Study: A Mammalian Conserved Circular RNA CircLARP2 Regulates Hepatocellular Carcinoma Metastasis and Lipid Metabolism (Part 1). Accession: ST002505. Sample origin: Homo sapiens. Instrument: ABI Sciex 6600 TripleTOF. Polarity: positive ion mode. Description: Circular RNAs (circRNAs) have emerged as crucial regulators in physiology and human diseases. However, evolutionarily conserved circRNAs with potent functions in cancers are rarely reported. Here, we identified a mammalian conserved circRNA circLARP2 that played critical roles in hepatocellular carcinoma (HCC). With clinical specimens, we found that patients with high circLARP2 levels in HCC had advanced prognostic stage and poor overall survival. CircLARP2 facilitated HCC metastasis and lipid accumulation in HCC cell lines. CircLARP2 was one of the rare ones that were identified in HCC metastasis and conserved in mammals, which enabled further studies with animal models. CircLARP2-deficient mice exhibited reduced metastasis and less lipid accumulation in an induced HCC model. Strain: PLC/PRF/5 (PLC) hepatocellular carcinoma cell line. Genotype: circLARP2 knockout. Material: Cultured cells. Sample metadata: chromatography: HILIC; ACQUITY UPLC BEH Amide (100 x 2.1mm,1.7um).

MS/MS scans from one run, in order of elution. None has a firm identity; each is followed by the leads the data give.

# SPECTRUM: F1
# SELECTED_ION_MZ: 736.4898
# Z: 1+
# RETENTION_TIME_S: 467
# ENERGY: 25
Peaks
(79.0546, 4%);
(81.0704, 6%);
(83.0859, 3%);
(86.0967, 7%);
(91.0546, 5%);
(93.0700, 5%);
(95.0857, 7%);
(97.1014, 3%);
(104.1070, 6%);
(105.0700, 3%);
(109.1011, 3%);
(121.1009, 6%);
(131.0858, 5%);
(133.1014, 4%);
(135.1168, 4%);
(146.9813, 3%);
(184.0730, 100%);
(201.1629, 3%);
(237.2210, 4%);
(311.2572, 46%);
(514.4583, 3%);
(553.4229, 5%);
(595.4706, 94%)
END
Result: Composition C41H71NO8P+; not identified further.

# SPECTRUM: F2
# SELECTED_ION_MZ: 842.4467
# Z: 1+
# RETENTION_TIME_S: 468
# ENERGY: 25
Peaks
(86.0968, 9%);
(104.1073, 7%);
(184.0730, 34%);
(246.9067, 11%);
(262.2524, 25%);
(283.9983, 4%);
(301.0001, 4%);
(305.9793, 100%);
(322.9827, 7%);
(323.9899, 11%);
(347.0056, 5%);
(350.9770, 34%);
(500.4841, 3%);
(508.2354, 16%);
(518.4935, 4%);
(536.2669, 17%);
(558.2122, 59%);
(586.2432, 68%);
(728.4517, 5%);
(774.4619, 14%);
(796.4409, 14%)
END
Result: Low-mass fragments fit 104.1073 C5H14NO+, 86.0968 C5H12N+.

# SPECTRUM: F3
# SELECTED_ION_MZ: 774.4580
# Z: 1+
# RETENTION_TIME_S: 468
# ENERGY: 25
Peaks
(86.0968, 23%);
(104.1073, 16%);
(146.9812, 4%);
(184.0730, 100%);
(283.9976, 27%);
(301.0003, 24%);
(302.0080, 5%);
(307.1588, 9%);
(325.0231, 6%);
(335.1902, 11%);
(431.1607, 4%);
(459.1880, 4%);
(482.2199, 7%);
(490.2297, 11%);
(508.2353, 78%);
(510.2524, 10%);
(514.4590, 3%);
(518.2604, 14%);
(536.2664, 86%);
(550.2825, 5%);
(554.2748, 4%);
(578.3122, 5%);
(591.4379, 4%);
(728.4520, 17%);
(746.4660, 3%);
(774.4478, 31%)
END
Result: Low-mass fragments fit 104.1073 C5H14NO+, 86.0968 C5H12N+. Possible markers: 104.1073 (choline).

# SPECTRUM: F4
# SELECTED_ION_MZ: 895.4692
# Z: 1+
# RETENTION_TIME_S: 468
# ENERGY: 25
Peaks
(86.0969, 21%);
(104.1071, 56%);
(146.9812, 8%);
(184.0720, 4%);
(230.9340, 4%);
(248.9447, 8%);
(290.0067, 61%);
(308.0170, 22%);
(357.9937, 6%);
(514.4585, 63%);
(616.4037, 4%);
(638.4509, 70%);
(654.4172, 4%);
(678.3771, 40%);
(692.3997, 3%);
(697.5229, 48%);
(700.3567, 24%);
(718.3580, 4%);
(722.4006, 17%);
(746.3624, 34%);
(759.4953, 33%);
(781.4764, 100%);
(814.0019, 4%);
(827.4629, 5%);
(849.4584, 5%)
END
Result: Low-mass fragments fit 104.1071 C5H14NO+, 86.0969 C5H12N+. Possible markers: 104.1071 (choline).

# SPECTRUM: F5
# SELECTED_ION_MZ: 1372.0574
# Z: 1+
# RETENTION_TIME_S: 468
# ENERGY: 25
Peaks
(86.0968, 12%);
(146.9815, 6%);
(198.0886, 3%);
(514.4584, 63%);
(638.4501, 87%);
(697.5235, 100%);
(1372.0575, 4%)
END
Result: Composition C74H150N4NaO12P2+; not identified further. This ion alone may not settle the call. Much of the strong signal is not assigned to this ion.

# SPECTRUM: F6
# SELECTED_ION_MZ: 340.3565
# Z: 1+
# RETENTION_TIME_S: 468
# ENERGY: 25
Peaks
(83.0859, 1%) = C6H11+;
(88.0760, 1%) = C4H10NO+;
(95.0858, 1%) = C7H11+;
(102.0915, 1%) = C5H12NO+;
(340.3565, 100%) = precursor
END
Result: Ion C22H46NO+, likely [M+H]+ of C22H45NO; structure open. Class: Fatty Acyls.
Ranked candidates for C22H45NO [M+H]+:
- 0.44 Docosanamide, CCCCCCCCCCCCCCCCCCCCCC(N)=O
- 0.56 not listed

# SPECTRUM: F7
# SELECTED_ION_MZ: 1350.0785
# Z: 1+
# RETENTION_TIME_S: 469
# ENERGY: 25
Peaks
(184.0729, 100%) = C5H15NO4P+;
(675.5424, 9%)
END
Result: Likely the lipid SM 32:1;O2 (C37H75N2O6P, [2M+H]+). This ion alone may not settle the call.

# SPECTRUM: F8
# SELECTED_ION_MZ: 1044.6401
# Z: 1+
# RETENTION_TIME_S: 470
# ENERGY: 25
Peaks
(86.0969, 2%) = C5H12N+;
(104.1071, 1%) = C5H14NO+;
(141.1020, 1%);
(184.0727, 3%) = C10H11NNaO+;
(514.4608, 1%);
(527.1600, 1%);
(638.4482, 1%) = C32H64NO11+;
(697.5343, 1%);
(882.5869, 10%);
(882.7816, 1%);
(1044.6415, 100%) = precursor
END
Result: Tentatively iGb3Cer d18:0/16:2, CCCC=CCC=CCCCCCCCC(=O)NC(COC1OC(CO)C(OC2OC(CO)C(O)C(OC3OC(CO)C(O)C(O)C3O)C2O)C(O)C1O)C(O)CCCCCCCCCCCCCCC or a related isomer (C52H95NO18, [M+Na]+). This ion alone may not settle the call.

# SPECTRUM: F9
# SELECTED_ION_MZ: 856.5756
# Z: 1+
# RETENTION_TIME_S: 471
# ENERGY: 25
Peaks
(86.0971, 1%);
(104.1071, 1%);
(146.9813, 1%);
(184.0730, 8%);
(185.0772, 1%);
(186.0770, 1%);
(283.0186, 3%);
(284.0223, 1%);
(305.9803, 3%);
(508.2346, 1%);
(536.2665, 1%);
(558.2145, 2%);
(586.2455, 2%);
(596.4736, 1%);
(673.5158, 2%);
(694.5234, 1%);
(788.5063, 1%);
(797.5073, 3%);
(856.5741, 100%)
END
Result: Mass differences fit C6H10O5 to 694.5234. Low-mass fragments fit 104.1071 C5H14NO+. Possible markers: 104.1071 (choline).

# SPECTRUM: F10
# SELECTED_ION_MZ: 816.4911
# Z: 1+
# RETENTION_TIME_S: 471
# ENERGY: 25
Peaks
(86.0968, 22%) = C5H12N+;
(104.1070, 5%) = C5H14NO+;
(146.9815, 3%);
(162.9554, 36%) = C2H5KO4P+;
(184.0730, 100%);
(224.2371, 5%) = C15H30N+;
(236.2366, 47%) = C16H30N+;
(252.2674, 9%);
(254.2472, 4%) = C16H32NO+;
(264.2681, 88%) = C18H34N+;
(282.2786, 8%) = C18H36NO+;
(462.4656, 5%);
(474.4660, 20%) = C32H60NO+;
(476.4812, 9%);
(492.4768, 25%) = C32H62NO2+;
(595.4712, 3%);
(633.4218, 9%);
(757.4180, 53%)
END
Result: Likely the lipid PC 36:6 (C44H76NO8P, [M+K]+). This ion alone may not settle the call.

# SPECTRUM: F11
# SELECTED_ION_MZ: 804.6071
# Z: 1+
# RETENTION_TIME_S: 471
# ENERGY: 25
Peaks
(86.0968, 4%);
(184.0729, 100%) = C5H15NO4P+
END
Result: Ion C44H87NO9P+, likely [M+H]+ of C44H86NO9P; structure open. The spectrum may be mixed.

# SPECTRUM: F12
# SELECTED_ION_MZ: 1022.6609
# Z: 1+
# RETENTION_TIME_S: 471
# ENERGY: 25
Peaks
(86.0966, 5%) = C5H12N+;
(104.1071, 5%) = C5H14NO+;
(250.2533, 9%) = C17H32N+;
(262.2524, 100%) = C18H32N+;
(264.2684, 4%);
(280.2630, 12%) = C18H34NO+;
(488.4812, 4%);
(500.4809, 14%);
(518.4927, 56%) = C34H64NO2+;
(680.5381, 3%);
(842.5868, 4%) = C42H84NO15+;
(1004.6466, 7%)
END
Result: Ion C52H96NO18+, likely [M+H]+ of C52H95NO18; structure open.
Ranked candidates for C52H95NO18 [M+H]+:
- 0.10 CCCCCCCCCC=CCCC=CC(O)C(COC1OC(CO)C(OC2OC(CO)C(OC3OC(CO)C(O)C(O)C3O)C(O)C2O)C(O)C1O)NC(=O)CCCCCCCCCCCCCCC
- 0.90 not listed

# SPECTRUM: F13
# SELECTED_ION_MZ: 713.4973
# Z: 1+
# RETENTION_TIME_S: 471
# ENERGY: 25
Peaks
(86.0968, 33%) = C5H12N+;
(104.1073, 7%) = C5H14NO+;
(146.9814, 4%);
(162.9554, 74%) = C2H5KO4P+;
(184.0730, 17%);
(206.0542, 5%);
(348.1422, 3%);
(362.1555, 3%);
(438.0599, 7%);
(530.4327, 18%);
(654.4248, 100%) = C34H66KNO6P+;
(713.4993, 48%) = precursor
END
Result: Likely the lipid SM 32:1;O2 (C37H75N2O6P, [M+K]+). This ion alone may not settle the call.

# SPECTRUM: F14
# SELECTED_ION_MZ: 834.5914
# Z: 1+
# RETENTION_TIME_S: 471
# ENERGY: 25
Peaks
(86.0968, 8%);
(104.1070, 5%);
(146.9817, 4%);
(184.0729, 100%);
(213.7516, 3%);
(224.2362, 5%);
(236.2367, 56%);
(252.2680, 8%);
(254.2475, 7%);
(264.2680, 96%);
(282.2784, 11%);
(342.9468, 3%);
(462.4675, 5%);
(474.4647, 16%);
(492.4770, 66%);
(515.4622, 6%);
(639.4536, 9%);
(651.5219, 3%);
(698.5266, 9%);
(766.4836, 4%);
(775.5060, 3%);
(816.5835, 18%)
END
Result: Mass differences fit H2O to 816.5835. Low-mass fragments fit 104.1070 C5H14NO+, 86.0968 C5H12N+.

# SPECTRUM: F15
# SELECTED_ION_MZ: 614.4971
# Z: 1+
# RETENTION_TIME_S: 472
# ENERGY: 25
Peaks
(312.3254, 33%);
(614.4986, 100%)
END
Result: Formula candidates: C35H68NO7+ (score 0.84, explains 74%).
